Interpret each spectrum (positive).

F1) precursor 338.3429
338.3421 <100> = C22H44NO+ (precursor)
321.3209 <21>
303.3061 <29> = C22H39+ loss of H2O + NH3
237.2246 <13> = C16H29O+ loss of C6H15N
219.2104 <14>
163.1519 <13>
153.1285 <10> = C10H17O+ loss of C12H27N
135.1162 <18> = C10H15+
114.0879 <10>
111.1178 <22> = C8H15+
111.0792 <16> = C7H11O+
109.0996 <14> = C8H13+
97.1017 <13> = C7H13+
95.0853 <10> = C7H11+
93.0719 <13> = C7H9+
91.0574 <12>
86.0594 <10> = C4H8NO+
83.0849 <23> = C6H11+
Annotation: Tentatively the lipid FA 22:1 amide (C22H43NO, [M+H]+). Confidence 0.61. tR 5.3 min.

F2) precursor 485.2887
449.2655 <3>
314.2825 <11>
313.2752 <100> = C19H37O3+ loss of C3H9O6P
257.2483 <5> = C16H33O2+
247.0602 <5>
239.2391 <8> = C16H31O+
155.0098 <11> = C3H8O5P+
98.9852 <11> = H4O4P+
83.0892 <4>
80.9852 <3>
71.0840 <4> = C5H11+
Annotation: Tentatively the lipid LPG 16:0 (C22H45O9P, [M+H]+). Confidence 0.67. tR 3.9 min.

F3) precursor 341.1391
323.1304 <28> = C20H19O4+ loss of H2O
204.0761 <13>
203.0715 <100> = C12H11O3+ loss of C8H10O2
185.0599 <10> = C12H9O2+ loss of C8H12O3
175.0785 <6>
175.0379 <9> = C10H7O3+ loss of C10H14O2
174.0641 <4>
167.0310 <6>
161.0676 <8>
161.0272 <18>
149.0247 <6> = C8H5O3+ loss of C12H16O2
147.0818 <9> = C10H11O+ loss of C10H10O4
147.0427 <9> = C9H7O2+ loss of C11H14O3
133.0266 <5>
132.0563 <8>
129.0666 <5>
121.0081 <5>
81.0874 <4>
Annotation: Ion C20H21O5+, likely [M+H]+ of C20H20O5; structure open. Confidence 0.80. tR 3.3 min.
Structure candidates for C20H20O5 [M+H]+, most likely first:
- CC(C)(O)C1Cc2c(ccc(C(=O)C=Cc3ccc(O)cc3)c2O)O1: 0.10
- not listed: 0.90

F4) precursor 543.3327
476.2820 <11>
475.2756 <44> = C27H39O7+ loss of C5H8
355.2253 <9> = C23H31O3+ loss of C9H16O4
352.1498 <10>
351.1477 <90> = C18H23O7+ loss of C14H24
334.1420 <9>
333.1382 <100>
317.1407 <17> = C18H21O5+
315.1279 <12>
291.1260 <71> = C16H19O5+
275.1285 <21> = C16H19O4+
273.1144 <31> = C16H17O4+
247.0985 <60> = C14H15O4+
233.0836 <22> = C13H13O4+
231.1038 <12> = C14H15O3+
231.0688 <18>
219.0666 <25> = C12H11O4+
205.0504 <32> = C11H9O4+
Annotation: Ion C32H47O7+, likely [M+H]+ of C32H46O7; structure open. A better scan would help confirm this. Confidence 0.85. tR 4.3 min.

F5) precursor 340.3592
340.3577 <100> = C22H46NO+ (precursor)
285.3006 <4>
285.0631 <1>
284.2935 <27> = C18H38NO+ loss of C4H8
153.9971 <1>
88.0747 <8> = C4H10NO+
74.0558 <1>
71.0477 <1>
Annotation: [M+H]+ of C22H45NO; a weak lead is N-butyloctadecanamide, CCCCCCCCCCCCCCCCCC(=O)NCCCC or something close to it. Confidence 0.51. tR 5.4 min.
Structure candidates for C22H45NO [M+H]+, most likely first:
- N-butyloctadecanamide, CCCCCCCCCCCCCCCCCC(=O)NCCCC: 0.12
- not listed: 0.88

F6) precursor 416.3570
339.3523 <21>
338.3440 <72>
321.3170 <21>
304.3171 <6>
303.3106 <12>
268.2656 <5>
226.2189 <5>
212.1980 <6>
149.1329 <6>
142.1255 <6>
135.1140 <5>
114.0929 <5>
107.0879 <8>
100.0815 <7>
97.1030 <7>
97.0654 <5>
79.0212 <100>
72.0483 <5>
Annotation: Tentative composition C27H46NO2+. A better scan would help confirm this. tR 5.3 min.

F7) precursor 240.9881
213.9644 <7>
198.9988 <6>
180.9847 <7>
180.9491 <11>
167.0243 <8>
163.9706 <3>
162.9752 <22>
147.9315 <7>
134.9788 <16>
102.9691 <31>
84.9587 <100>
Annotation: Reads as inorganic or metal-containing ion. Confidence 0.80. tR 7.9 min.

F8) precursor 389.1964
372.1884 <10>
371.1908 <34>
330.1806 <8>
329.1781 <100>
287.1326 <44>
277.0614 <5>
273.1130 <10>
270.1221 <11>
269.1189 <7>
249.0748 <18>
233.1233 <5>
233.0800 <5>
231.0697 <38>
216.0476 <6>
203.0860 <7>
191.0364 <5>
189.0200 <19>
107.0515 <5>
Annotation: [M+H]+ of C22H28O6; a weak lead is CCCC(CC(=O)O)c1c(O)c2c(c3c1OC(C)(C)C=C3)OC(C)C(C)C2=O or something close to it. tR 4.1 min.

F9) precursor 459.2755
373.2057 <4> = C22H29O5+ loss of C5H10O
336.1573 <8>
335.1540 <52>
331.1950 <7> = C20H27O4+ loss of C7H12O2
329.1795 <4>
318.1449 <13>
317.1423 <95> = C18H21O5+ loss of C9H18O
289.1462 <4>
287.1315 <3>
276.1347 <14>
275.1314 <100> = C16H19O4+ loss of C11H20O2
237.0776 <4> = C12H13O5+
234.0857 <9>
233.0831 <67> = C13H13O4+
219.0671 <27> = C12H11O4+
195.0303 <15> = C9H7O5+
177.0199 <18> = C9H5O4+
Annotation: Ion C27H39O6+, likely [M+H]+ of C27H38O6; structure open. Confidence 0.82. tR 4.1 min.

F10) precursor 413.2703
290.1465 <8>
289.1453 <51> = C17H21O4+ loss of C9H16
234.0845 <10>
233.0815 <100> = C13H13O4+ loss of C13H24
195.0289 <68>
177.0182 <48> = C9H5O4+
109.0271 <5> = C6H5O2+
Annotation: Tentative composition C26H37O4+. Confidence 0.86. tR 4.4 min.
Structure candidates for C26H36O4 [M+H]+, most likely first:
- CC(C)=CCC1=C2OC(C)(C)C=CC2(CC=C(C)C)C(=O)C(C(=O)CC(C)C)=C1O: 0.14
- CCC(C)C(=O)C1=C(O)C(CC=C(C)C)=C2OC(C)(C)C=CC2(CC=C(C)C)C1=O (in silico): 0.04
- not listed: 0.82

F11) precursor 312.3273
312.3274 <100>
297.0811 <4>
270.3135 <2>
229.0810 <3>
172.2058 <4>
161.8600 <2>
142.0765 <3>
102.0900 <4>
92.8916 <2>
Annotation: Tentative composition C20H42NO+. A better scan would help confirm this. tR 5.2 min.

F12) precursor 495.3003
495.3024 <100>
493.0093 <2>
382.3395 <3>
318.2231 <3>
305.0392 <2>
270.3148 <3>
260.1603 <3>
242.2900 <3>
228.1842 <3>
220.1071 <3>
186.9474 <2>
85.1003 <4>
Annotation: The ion is C29H45NaO3P+. This ion alone may not settle the call. tR 5.2 min.

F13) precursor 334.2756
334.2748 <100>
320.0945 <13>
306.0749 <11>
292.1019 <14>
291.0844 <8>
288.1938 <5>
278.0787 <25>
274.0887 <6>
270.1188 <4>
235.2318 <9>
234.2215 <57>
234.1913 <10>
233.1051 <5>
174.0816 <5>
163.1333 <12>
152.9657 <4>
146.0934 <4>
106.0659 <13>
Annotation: The ion is C21H36NO2+. A better scan would help confirm this. tR 3.1 min.

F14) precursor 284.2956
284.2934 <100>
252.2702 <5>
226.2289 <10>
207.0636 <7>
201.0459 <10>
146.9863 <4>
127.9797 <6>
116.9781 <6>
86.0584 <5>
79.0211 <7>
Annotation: Tentative composition C18H38NO+. tR 5.3 min.

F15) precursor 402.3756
402.3758 <100> = C27H48NO+ (precursor)
293.2767 <1>
282.8539 <2>
188.9498 <2>
165.8980 <2>
151.1019 <4>
151.0865 <2>
150.0908 <42> = C9H12NO+
139.9209 <1>
138.0653 <1>
133.0889 <6>
133.0597 <3>
132.0812 <20> = C9H10N+
118.9750 <2>
116.0510 <1>
107.0847 <4> = C8H11+
105.0720 <4> = C8H9+
103.0534 <3> = C8H7+
Annotation: Tentative composition C27H48NO+. A better scan would help confirm this. Confidence 0.73. tR 5.8 min.
Structure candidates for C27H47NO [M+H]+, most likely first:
- N-octadecyl-3-phenylpropanamide, CCCCCCCCCCCCCCCCCCNC(=O)CCc1ccccc1: 0.11
- CCCCCCCCCCCCCCCCCCNC(=O)c1ccc(CC)cc1 (in silico): 0.07
- not listed: 0.82

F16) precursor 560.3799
560.3834 <65> = C29H54NO9+ (precursor)
543.3550 <15> = C29H51O9+ loss of NH3
417.2158 <48> = C20H33O9+ loss of C9H21N
353.1967 <14>
335.2529 <16>
291.2414 <47>
285.1708 <14> = C15H25O5+
247.2069 <46> = C17H27O+
223.1330 <17> = C13H19O3+
209.1211 <16>
175.0974 <40> = C8H15O4+
165.0919 <20> = C10H13O2+
149.0937 <15>
147.0669 <16> = C6H11O4+
135.0814 <45> = C9H11O+
131.0730 <18>
121.0640 <55> = C8H9O+
103.0400 <100> = C4H7O3+
Annotation: The ion is C29H54NO9+. A better scan would help confirm this. Confidence 0.94. tR 4.1 min.

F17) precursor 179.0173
159.0075 <26>
142.9743 <11>
140.0097 <48>
126.1054 <4>
126.0048 <6>
117.0150 <8>
101.0025 <100> = C2H6NaOS+ loss of C2H6OS
Annotation: Tentative composition C4H12NaO2S2+. A better scan would help confirm this. Confidence 0.69. tR 0.8 min.

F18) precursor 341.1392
323.1299 <18> = C20H19O4+ loss of H2O
268.0717 <18>
267.0658 <100> = C16H11O4+ loss of C4H10O
255.0646 <9> = C15H11O4+ loss of C5H10O
239.0703 <39> = C15H11O3+ loss of C5H10O2
211.0743 <5> = C14H11O2+ loss of C6H10O3
193.0724 <3>
183.0834 <10>
181.0658 <4>
165.0698 <9> = C13H9+ loss of C7H12O5
155.0856 <5> = C12H11+ loss of C8H10O5
137.0223 <10> = C7H5O3+
131.0500 <4> = C9H7O+
103.0546 <4> = C8H7+
Annotation: Ion C20H21O5+, likely [M+H]+ of C20H20O5; structure open. Confidence 0.76. tR 2.7 min.

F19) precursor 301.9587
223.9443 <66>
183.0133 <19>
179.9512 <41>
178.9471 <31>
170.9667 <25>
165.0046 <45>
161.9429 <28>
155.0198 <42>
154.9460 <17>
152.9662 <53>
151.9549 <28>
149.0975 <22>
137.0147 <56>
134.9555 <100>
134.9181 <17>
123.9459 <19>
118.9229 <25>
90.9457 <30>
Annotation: Reads as inorganic or metal-containing ion. A better scan would help confirm this. Confidence 0.75. tR 8.0 min.

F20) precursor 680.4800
665.4634 <5>
664.4623 <43>
663.4579 <100> = C42H64O4P+ loss of NH3
608.3973 <23>
607.3969 <66> = C38H56O4P+ loss of C4H11N
607.3262 <4>
552.3344 <13>
551.3300 <50> = C34H48O4P+ loss of C8H19N
496.2733 <19>
495.2670 <87> = C30H40O4P+ loss of C12H27N
440.2045 <11> = C25H31NO4P+
439.2049 <54> = C26H32O4P+
384.1433 <8>
383.1425 <34> = C22H24O4P+
327.0775 <13>
307.1113 <5>
251.0497 <6>
147.1180 <4> = C11H15+
Annotation: [M+NH4]+ of C42H63O4P, probably Tris(2,4-di-tert-butylphenyl)phosphate, CC(C)(C)c1ccc(OP(=O)(Oc2ccc(C(C)(C)C)cc2C(C)(C)C)Oc2ccc(C(C)(C)C)cc2C(C)(C)C)c(C(C)(C)C)c1. Confidence 0.85. tR 6.9 min.
Structure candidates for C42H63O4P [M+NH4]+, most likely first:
- Tris(2,4-di-tert-butylphenyl)phosphate, CC(C)(C)c1ccc(OP(=O)(Oc2ccc(C(C)(C)C)cc2C(C)(C)C)Oc2ccc(C(C)(C)C)cc2C(C)(C)C)c(C(C)(C)C)c1: 0.85
- not listed: 0.15

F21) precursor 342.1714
342.1737 <100> = C20H24NO4+ (precursor)
298.1159 <31>
297.1119 <72> = C18H17O4+ loss of C2H7N
282.0893 <43>
267.0670 <24>
265.0876 <74> = C17H13O3+ loss of C3H11NO
250.0619 <15>
239.0707 <18> = C15H11O3+ loss of C5H13NO
237.0903 <26> = C16H13O2+ loss of C4H11NO2
223.0755 <14> = C15H11O2+ loss of C5H13NO2
222.0677 <34>
221.0565 <18>
219.0832 <39>
211.0780 <14> = C14H11O2+ loss of C6H13NO2
209.0956 <17> = C15H13O+ loss of C5H11NO3
207.0855 <36>
194.0710 <17>
191.0859 <46> = C15H11+ loss of C5H13NO4
Annotation: The ion is C20H24NO4+. Likely class: Aporphines. Confidence 1.00. tR 2.0 min.
Structure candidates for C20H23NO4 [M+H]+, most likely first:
- Magnoflorine, COc1cc2c3c(c1[O-])-c1c(ccc(OC)c1O)CC3[N+](C)(C)CC2: 0.30
- not listed: 0.70

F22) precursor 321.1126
321.1142 <100> = C20H17O4+ (precursor)
306.0915 <8>
305.0833 <11> = C19H13O4+ loss of CH4
293.1288 <3>
287.0719 <3> = C19H11O3+ loss of CH6O
279.0663 <14> = C17H11O4+ loss of C3H6
267.0673 <8> = C16H11O4+ loss of C4H6
263.0713 <4> = C17H11O3+ loss of C3H6O
255.0686 <4> = C15H11O4+ loss of C5H6
239.0771 <3>
238.0622 <4>
237.0547 <7> = C15H9O3+ loss of C5H8O
211.0772 <6> = C14H11O2+ loss of C6H6O2
165.0716 <4> = C13H9+ loss of C7H8O4
155.0574 <4>
138.0268 <4>
137.0241 <44> = C7H5O3+ loss of C13H12O
121.0361 <3>
Annotation: [M+H]+ of C20H16O4; best candidate, uncertain: Corylin, CC1(C)C=Cc2cc(-c3coc4cc(O)ccc4c3=O)ccc2O1. Likely class: Isoflavonoids. Confidence 0.55. tR 3.4 min.
Structure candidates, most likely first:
- Corylin, CC1(C)C=Cc2cc(-c3coc4cc(O)ccc4c3=O)ccc2O1 as [M+H]+: 0.55
- CC1(C)Oc2ccc(-c3coc4cc(O)ccc4c3=O)cc2CC1O as [M+H-H2O]+: 0.04
- 3-(2,2-dimethylchromen-7-yl)-7-hydroxychromen-4-one, CC1(C)C=Cc2ccc(-c3coc4cc(O)ccc4c3=O)cc2O1 as [M+H]+ (in silico): 0.03
- not listed: 0.38

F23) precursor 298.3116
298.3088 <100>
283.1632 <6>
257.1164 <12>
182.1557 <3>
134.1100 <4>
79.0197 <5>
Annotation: Tentative composition C19H40NO+. tR 5.2 min.

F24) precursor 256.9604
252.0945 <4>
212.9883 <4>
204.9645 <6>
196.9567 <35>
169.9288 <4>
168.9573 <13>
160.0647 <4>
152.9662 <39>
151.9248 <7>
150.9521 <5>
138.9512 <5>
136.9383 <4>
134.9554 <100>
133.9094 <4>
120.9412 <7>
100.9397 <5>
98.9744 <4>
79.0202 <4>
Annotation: Reads as inorganic or metal-containing ion. Confidence 0.80. tR 7.9 min.

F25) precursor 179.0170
160.0013 <5>
159.0060 <25>
158.9400 <7>
143.9905 <5>
143.0029 <7>
142.9760 <6>
139.9409 <9>
124.9657 <9>
101.0021 <100> = C2H6NaOS+ loss of C2H6OS
Annotation: Tentative composition C4H12NaO2S2+. Confidence 0.64. tR 1.4 min.

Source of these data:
MS platform: Maxis II HD Bruker q-TOF
Preparation in this study: Pooled pure compounds per plate column, analysed by LC-ESI-MS/MS on a Maxis II HD Bruker q-TOF in positive mode with one LC method.
This injection: run type: standard; material: 2-(2,4-dihydroxyphenyl)-3,5,7-trihydroxychromen-4-one
Title: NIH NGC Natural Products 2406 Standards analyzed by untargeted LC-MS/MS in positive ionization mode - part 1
Tags: Natural Products, NIH, Standards, Spectral libraries, Pure compounds
MassIVE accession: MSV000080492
